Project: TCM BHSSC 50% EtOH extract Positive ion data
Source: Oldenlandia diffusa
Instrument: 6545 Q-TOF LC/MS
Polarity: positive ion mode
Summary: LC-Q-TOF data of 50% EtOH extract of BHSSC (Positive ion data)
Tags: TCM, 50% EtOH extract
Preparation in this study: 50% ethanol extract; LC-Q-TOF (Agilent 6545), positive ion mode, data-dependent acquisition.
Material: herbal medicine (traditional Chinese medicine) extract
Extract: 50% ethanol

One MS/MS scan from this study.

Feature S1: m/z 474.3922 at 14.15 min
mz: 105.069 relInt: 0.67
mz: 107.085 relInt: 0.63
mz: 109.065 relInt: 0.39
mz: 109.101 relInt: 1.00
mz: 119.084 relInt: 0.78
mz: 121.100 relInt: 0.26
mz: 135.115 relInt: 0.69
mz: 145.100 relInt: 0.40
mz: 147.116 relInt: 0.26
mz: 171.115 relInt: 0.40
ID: Ion formula probably C30H52NO3+.
Assigned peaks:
  171.115: C13H15+
  147.116: C11H15+
  145.100: C11H13+
  135.115: C10H15+
  119.084: C9H11+
  109.101: C8H13+
  109.065: C7H9O+
  107.085: C8H11+
  105.069: C8H9+
